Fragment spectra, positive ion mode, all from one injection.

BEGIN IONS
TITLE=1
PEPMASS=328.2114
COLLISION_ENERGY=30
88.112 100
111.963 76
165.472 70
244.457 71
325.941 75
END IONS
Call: Tentative composition C17H30NO5+. Another ion of the same compound would help confirm this. Some main peaks are unassigned, so the spectrum may be mixed. The spectrum may be mixed. Observed at 320 s.

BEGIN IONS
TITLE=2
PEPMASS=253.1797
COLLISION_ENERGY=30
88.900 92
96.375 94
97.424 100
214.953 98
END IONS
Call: Ion formula C15H25O3+; adduct and structure open. A better scan would help confirm this. Some main peaks are unassigned, so the spectrum may be mixed. The spectrum may be mixed. Observed at 320 s.

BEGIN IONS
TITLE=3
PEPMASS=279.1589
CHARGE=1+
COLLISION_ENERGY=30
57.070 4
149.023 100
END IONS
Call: Tentatively MEHP, CCCCC(CC)COC(=O)c1ccccc1C(=O)O (C16H22O4, [M+H]+). Class: Benzene and substituted derivatives. Observed at 321 s.
Assigned peaks: 149.023 C8H5O3+ (C8H18O lost)
Candidates for C16H22O4 [M+H]+, with the chance of each: 0.66 MEHP, CCCCC(CC)COC(=O)c1ccccc1C(=O)O; 0.04 Octyl hydrogen phthalate, CCCCCCCCOC(=O)c1ccccc1C(=O)O; 0.30 none of these

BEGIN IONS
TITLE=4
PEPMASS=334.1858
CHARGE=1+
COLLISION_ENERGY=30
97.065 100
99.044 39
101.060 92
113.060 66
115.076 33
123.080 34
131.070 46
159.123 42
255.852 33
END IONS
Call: C15H28NO7+; most likely C15H24O7 as [M+NH4]+. No structure assigned. Observed at 321 s.
Assigned peaks: 97.065 C6H9O+; 99.044 C5H7O2+; 101.060 C5H9O2+; 113.060 C6H9O2+; 115.076 C6H11O2+; 123.080 C8H11O+; 131.070 C6H11O3+

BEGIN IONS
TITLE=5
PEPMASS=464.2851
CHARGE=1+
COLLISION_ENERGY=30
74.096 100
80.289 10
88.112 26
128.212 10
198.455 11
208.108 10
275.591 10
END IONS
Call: Tentative composition C22H42NO9+. Another ion of the same compound would help confirm this. The spectrum may be mixed. Observed at 321 s.
Assigned peaks: 74.096 C4H12N+; 88.112 C5H14N+

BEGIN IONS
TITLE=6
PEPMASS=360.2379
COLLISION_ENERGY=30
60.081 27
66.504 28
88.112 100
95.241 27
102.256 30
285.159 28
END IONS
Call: Ion formula C18H34NO6+; adduct and structure open. A better scan would help confirm this. The spectrum may be mixed. Observed at 321 s.
Assigned peaks: 60.081 C3H10N+; 88.112 C5H14N+

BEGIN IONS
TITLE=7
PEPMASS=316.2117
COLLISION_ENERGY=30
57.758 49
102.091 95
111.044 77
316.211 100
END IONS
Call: Ion formula C16H30NO5+; adduct and structure open. A better scan would help confirm this. The spectrum may be mixed. Observed at 321 s.
Assigned peaks: 102.091 C5H12NO+; 111.044 C6H7O2+; 316.211 C16H30NO5+ precursor

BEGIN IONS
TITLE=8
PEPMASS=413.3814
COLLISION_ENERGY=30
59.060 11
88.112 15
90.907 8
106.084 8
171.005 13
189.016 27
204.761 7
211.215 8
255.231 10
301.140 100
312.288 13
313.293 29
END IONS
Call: Tentative composition C25H50NO3+. The selected precursor is its M+1 isotope peak. The spectrum may be mixed. Observed at 321 s.

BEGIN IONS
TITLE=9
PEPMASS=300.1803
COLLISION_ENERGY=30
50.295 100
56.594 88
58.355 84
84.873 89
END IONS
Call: Ion formula C15H26NO5+; adduct and structure open. A better scan would help confirm this. Some main peaks are unassigned, so the spectrum may be mixed. Observed at 321 s.

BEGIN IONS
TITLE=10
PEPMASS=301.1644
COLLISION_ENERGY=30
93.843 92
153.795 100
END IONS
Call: Tentative composition C15H25O6+. Another ion of the same compound would help confirm this. Some main peaks are unassigned, so the spectrum may be mixed. Observed at 321 s.

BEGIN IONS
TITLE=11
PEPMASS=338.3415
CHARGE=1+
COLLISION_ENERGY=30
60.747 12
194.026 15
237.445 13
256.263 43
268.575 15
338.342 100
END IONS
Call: Ion formula C22H44NO+; adduct and structure open. A better scan would help confirm this. The spectrum may be mixed. Observed at 321 s.

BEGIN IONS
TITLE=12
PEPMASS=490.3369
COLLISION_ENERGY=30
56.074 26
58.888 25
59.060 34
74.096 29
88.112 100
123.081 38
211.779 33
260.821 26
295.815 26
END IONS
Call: Fragments with one fitting formula: 88.112 C5H14N+, 74.096 C4H12N+, 59.060 C2H7N2+. No formula scored well. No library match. The spectrum may be mixed. Observed at 322 s.

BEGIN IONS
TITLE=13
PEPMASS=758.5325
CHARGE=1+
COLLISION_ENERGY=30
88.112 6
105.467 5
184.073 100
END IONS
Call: Tentative composition C41H77NO9P+. Observed at 322 s.
Assigned peaks: 88.112 C5H14N+; 184.073 C5H15NO4P+

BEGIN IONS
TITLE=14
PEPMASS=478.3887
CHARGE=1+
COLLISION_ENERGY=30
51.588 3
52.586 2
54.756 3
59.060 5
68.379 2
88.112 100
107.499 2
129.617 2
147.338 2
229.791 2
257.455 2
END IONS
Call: Ion formula C29H52NO4+; adduct and structure open. Class: Steroids and steroid derivatives. Observed at 322 s.
Assigned peaks: 88.112 C5H14N+

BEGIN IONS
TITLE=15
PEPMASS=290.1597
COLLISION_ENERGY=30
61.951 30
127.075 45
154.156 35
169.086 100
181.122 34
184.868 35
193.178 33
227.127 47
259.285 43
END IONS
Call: Tentative composition C13H24NO6+. Observed at 322 s.
Assigned peaks: 127.075 C7H11O2+ (C6H13NO4 lost); 169.086 C9H13O3+ (C4H11NO3 lost); 181.122 C11H17O2+ (C2H7NO4 lost); 227.127 C12H19O4+ (CH5NO2 lost)
Candidates for C13H23NO6 [M+H]+, with the chance of each: 0.16 diethyl 2-[(2S)-4-methyl-1-nitropentan-2-yl]propanedioate, CCOC(=O)C(C(=O)OCC)C(CC(C)C)C[N+](=O)[O-]; 0.84 none of these

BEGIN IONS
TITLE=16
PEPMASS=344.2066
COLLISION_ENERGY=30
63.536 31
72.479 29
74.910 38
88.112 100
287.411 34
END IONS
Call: Tentative composition C17H30NO6+. Another ion of the same compound would help confirm this. Some main peaks are unassigned, so the spectrum may be mixed. The spectrum may be mixed. Observed at 323 s.

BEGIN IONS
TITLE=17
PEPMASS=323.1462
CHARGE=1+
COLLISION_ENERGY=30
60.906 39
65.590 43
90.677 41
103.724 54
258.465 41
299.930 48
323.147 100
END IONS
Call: Ion formula C15H24NaO6+; adduct and structure open. Another ion of the same compound would help confirm this. Some main peaks are unassigned, so the spectrum may be mixed. Observed at 323 s.

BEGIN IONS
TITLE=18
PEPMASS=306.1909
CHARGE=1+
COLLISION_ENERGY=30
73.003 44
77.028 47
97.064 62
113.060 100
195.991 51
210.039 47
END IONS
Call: Tentative composition C14H28NO6+. A better scan would help confirm this. Some main peaks are unassigned, so the spectrum may be mixed. Observed at 324 s.

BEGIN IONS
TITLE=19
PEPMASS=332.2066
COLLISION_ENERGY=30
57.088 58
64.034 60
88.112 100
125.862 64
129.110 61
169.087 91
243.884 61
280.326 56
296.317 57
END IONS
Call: Ion formula C16H30NO6+; adduct and structure open. A better scan would help confirm this. Some main peaks are unassigned, so the spectrum may be mixed. Observed at 324 s.

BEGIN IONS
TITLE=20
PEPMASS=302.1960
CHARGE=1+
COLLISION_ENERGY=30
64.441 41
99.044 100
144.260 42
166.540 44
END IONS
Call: Ion formula C15H28NO5+; adduct and structure open. A better scan would help confirm this. Some main peaks are unassigned, so the spectrum may be mixed. Observed at 324 s.

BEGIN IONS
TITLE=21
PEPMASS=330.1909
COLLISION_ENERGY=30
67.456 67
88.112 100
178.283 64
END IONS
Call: Tentative composition C16H28NO6+. A better scan would help confirm this. Some main peaks are unassigned, so the spectrum may be mixed. The spectrum may be mixed. Observed at 324 s.

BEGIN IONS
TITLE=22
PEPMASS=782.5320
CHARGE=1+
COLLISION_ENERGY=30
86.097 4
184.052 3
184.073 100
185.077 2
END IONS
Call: Tentative composition C43H77NO9P+. Observed at 324 s.
Assigned peaks: 184.073 C5H15NO4P+

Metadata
Organism or sample type: Caenorhabditis elegans
Acquired on: Thermo Orbitrap ID-X Tribrid
This injection: method: positive mode lipidomics, C18; material: whole worms (day 1 adults); time: day 1 adult; medium: NGM plates with OP50, 51 mM NaCl; genotype: osm-8(dr170) mutant; sample source: C.Elegans tissue
Title: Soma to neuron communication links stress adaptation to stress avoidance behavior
